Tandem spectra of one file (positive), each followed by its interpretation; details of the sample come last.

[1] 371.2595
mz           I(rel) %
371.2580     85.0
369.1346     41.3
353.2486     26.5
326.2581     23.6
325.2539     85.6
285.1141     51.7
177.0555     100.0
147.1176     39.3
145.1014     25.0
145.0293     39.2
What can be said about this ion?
The ion is C24H35O3+. This scan alone may not settle the call. RT = 5.1 min

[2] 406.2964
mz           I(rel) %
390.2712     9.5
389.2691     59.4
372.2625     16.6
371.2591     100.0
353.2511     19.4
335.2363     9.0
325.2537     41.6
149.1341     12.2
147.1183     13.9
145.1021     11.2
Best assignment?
Likely formula C24H36O4 ([M+NH4]+, ion C24H40NO4+). This scan alone may not settle the call. RT = 5.1 min.
Structure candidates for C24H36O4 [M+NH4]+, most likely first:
  3,12-Diketocholanic acid, CC(CCC(=O)O)C1CCC2C3CCC4CC(=O)CCC4(C)C3CC(=O)C12C 0.30
  3,7-Diketocholanic acid, CC(CCC(=O)O)C1CCC2C3C(=O)CC4CC(=O)CCC4(C)C3CCC12C 0.11
  3,6-Diketocholanic acid, CC(CCC(=O)O)C1CCC2C3CC(=O)C4CC(=O)CCC4(C)C3CCC12C 0.03
  CC(CCC(=O)O)C1CCC2C3CCC4CCCC(=O)C4(C)C3CC(=O)C12C 0.03
  something else 0.53
Annotated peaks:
  389.2691 C24H37O4+ (NH3 lost)
  371.2591 C24H35O3+ (H2O + NH3 lost)
  335.2363 C24H31O+ (H9NO3 lost)
  325.2537 C23H33O+ (CH7NO3 lost)

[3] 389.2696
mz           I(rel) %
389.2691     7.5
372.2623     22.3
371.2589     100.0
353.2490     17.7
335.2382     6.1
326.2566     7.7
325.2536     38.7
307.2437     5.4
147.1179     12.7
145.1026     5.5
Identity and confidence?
Tentatively 3,12-Diketocholanic acid, CC(CCC(=O)O)C1CCC2C3CCC4CC(=O)CCC4(C)C3CC(=O)C12C or a related isomer (C24H36O4, [M+H]+). RT = 5.1 min.
Structure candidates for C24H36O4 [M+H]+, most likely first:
  3,12-Diketocholanic acid, CC(CCC(=O)O)C1CCC2C3CCC4CC(=O)CCC4(C)C3CC(=O)C12C 0.32
  7,12-Dioxo-5beta-cholan-24-oic acid, CC(CCC(=O)O)C1CCC2C3C(=O)CC4CCCCC4(C)C3CC(=O)C12C 0.05
  something else 0.63
Annotated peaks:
  389.2691 C24H37O4+ precursor
  371.2589 C24H35O3+ (H2O lost)
  353.2490 C24H33O2+ (2 H2O lost)
  335.2382 C24H31O+ (3 H2O lost)
  325.2536 C23H33O+ (CH2O2 + H2O lost)

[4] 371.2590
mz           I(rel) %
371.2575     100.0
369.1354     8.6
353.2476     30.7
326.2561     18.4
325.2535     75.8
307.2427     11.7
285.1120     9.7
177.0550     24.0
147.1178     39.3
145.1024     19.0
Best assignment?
The ion is C24H35O3+. This scan alone may not settle the call. RT = 5.1 min.
Annotated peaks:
  371.2575 C24H35O3+ precursor
  353.2476 C24H33O2+ (H2O lost)
  325.2535 C23H33O+ (CH2O2 lost)
  307.2427 C23H31+ (CH2O2 + H2O lost)
  177.0550 C10H9O3+

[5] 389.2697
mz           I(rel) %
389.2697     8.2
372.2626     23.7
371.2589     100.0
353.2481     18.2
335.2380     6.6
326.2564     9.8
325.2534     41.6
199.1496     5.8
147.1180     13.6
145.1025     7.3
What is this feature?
Likely formula C24H36O4 ([M+H]+, ion C24H37O4+). This scan alone may not settle the call. RT = 5.1 min.
Structure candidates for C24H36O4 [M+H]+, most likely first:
  3,12-Diketocholanic acid, CC(CCC(=O)O)C1CCC2C3CCC4CC(=O)CCC4(C)C3CC(=O)C12C 0.29
  something else 0.71
Annotated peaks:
  389.2697 C24H37O4+ precursor
  371.2589 C24H35O3+ (H2O lost)
  353.2481 C24H33O2+ (2 H2O lost)
  335.2380 C24H31O+ (3 H2O lost)
  325.2534 C23H33O+ (CH2O2 + H2O lost)

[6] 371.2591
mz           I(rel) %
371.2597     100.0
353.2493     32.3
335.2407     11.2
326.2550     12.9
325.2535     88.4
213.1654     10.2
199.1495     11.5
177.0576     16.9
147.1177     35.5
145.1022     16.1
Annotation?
The ion is C24H35O3+. This scan alone may not settle the call. RT = 5.1 min

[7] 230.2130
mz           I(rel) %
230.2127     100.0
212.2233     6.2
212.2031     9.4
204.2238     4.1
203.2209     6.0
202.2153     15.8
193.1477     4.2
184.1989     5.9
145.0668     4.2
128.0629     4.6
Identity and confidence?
The ion is C13H28NO2+. This scan alone may not settle the call. RT = 5.1 min

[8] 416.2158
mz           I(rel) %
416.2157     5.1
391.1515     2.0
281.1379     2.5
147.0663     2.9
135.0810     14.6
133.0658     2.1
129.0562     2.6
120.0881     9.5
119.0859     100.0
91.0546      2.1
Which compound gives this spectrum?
Small ions: 135.0810 C9H11O+, 119.0859 C9H11+. RT = 5.2 min

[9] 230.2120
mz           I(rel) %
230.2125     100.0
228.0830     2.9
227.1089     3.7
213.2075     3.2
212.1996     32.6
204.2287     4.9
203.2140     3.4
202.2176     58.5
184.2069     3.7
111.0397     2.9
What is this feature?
The ion is C13H28NO2+. This scan alone may not settle the call. RT = 5.2 min

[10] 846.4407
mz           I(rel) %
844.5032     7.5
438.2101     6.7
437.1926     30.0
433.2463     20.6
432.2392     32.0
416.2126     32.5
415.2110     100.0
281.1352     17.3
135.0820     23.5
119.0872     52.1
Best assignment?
Ion formula probably C48H64NO12+. This ion alone may not settle the call. RT = 5.2 min.
Annotated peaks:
  438.2101 C22H32NO8+
  437.1926 C26H29O6+
  433.2463 C24H35NO6+•
  432.2392 C24H34NO6+
  415.2110 C24H31O6+

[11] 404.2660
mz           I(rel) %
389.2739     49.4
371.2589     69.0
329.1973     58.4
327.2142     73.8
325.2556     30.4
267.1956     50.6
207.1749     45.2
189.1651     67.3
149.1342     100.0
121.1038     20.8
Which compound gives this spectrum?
Ion formula probably C20H38NO7+. This scan alone may not settle the call. RT = 5.2 min

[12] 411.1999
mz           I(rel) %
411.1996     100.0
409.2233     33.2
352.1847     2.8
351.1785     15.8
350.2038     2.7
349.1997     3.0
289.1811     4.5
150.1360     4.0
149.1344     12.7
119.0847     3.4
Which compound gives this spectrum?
Likely formula C19H32O8 ([M+Na]+, ion C19H32NaO8+). RT = 5.2 min

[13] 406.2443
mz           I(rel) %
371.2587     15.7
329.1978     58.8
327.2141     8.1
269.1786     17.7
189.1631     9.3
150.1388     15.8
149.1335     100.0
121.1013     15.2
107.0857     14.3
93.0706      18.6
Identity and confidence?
Ion formula probably C19H36NO8+. This scan alone may not settle the call. RT = 5.2 min

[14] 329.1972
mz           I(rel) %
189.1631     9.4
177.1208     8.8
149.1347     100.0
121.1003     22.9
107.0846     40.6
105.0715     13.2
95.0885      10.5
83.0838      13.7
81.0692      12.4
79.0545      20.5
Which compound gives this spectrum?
The ion is C17H29O6+. This scan alone may not settle the call. Some main peaks are unassigned, so the spectrum may be mixed. RT = 5.2 min

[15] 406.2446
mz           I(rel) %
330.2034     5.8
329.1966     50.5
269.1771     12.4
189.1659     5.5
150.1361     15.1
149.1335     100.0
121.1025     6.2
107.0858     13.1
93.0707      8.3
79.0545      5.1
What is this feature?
Ion formula probably C19H36NO8+. This scan alone may not settle the call. RT = 5.2 min

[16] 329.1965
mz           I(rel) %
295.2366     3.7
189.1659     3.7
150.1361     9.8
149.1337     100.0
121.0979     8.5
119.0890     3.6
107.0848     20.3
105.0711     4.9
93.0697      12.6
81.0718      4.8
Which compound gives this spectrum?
The ion is C17H29O6+. This scan alone may not settle the call. RT = 5.2 min

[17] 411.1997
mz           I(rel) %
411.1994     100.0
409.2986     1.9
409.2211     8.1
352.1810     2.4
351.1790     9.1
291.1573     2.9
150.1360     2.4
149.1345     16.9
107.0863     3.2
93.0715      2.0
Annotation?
Ion formula probably C19H32NaO8+. This scan alone may not settle the call. RT = 5.2 min

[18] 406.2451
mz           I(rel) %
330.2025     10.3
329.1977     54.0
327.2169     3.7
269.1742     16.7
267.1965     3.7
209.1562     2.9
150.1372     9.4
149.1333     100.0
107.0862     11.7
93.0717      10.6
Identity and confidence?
Ion formula probably C19H36NO8+. This scan alone may not settle the call. RT = 5.2 min

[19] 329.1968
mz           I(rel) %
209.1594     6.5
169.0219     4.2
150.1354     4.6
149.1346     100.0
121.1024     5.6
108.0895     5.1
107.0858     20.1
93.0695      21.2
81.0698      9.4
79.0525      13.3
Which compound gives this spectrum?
The ion is C17H29O6+. This scan alone may not settle the call. Some main peaks are unassigned, so the spectrum may be mixed. RT = 5.2 min

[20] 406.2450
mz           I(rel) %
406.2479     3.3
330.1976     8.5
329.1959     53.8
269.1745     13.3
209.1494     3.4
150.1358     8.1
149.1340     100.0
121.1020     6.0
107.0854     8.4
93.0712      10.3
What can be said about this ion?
Ion formula probably C19H36NO8+. This scan alone may not settle the call. Some main peaks are unassigned, so the spectrum may be mixed. RT = 5.3 min

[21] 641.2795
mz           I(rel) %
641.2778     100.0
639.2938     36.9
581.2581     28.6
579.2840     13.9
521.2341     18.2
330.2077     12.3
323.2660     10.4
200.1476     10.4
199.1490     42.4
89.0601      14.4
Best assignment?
Neutral losses: C2H4O2 to 581.2581. Small ions: 89.0601 C4H9O2+. Commonly read as 89.0601 (polyethylene glycol unit), though other structures fit. RT = 5.3 min

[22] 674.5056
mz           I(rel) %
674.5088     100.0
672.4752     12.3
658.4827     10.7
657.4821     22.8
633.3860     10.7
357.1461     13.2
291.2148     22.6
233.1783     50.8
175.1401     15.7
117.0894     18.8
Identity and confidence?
No annotation. RT = 5.3 min

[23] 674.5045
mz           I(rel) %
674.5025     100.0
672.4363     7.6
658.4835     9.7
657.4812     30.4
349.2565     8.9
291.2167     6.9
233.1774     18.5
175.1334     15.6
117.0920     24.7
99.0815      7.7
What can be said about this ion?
The ion is C33H72NO12+. This scan alone may not settle the call. RT = 5.3 min

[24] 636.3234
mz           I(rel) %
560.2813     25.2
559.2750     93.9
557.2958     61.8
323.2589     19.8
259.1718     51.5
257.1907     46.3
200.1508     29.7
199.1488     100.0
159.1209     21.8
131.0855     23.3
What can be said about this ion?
Small ions: 131.0855 C10H11+. RT = 5.3 min

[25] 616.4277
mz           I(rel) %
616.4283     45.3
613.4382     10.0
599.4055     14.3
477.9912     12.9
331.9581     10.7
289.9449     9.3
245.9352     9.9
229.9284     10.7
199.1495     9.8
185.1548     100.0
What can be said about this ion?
Ion formula probably C29H62NO12+. This scan alone may not settle the call. RT = 5.3 min

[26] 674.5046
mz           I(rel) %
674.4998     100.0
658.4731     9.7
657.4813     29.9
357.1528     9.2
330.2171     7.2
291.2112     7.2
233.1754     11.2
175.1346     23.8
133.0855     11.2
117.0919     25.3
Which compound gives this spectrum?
The ion is C33H72NO12+. This scan alone may not settle the call. RT = 5.3 min

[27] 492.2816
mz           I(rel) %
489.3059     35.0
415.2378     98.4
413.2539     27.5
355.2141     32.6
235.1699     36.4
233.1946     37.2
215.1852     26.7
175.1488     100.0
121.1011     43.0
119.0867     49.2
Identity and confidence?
The ion is C23H42NO10+. This scan alone may not settle the call. RT = 5.3 min.
Annotated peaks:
  413.2539 C22H37O7+ (CH5NO3 lost)
  355.2141 C22H29NO3+•
  235.1699 C15H23O2+
  175.1488 C13H19+
  121.1011 C9H13+

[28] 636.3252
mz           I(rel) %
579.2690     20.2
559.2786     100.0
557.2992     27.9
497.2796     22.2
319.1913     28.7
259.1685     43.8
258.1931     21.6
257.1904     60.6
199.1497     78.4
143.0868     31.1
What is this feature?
No confident match or formula. RT = 5.3 min

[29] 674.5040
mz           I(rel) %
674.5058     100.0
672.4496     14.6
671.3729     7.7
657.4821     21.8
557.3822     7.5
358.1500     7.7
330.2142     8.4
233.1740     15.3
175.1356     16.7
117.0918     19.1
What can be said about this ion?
The ion is C33H72NO12+. This scan alone may not settle the call. RT = 5.3 min

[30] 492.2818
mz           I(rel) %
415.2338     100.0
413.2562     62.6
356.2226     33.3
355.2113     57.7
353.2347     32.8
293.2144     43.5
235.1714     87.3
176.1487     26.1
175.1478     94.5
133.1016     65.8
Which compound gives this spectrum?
Ion formula probably C23H42NO10+. This scan alone may not settle the call. RT = 5.3 min.
Annotated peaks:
  415.2338 C21H35O8+ (C2H7NO2 lost)
  356.2226 C22H30NO3+
  355.2113 C19H31O6+
  293.2144 C21H27N+•
  175.1478 C13H19+

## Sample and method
Organism or sample type: Homo sapiens
Instrument: maXis
Study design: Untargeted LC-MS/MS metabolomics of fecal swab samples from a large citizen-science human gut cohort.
Material: feces
Clinical group: unhealthy (not otherwise specified)
Extract: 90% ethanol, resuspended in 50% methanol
Title: AmericanGut3K dataset
MassIVE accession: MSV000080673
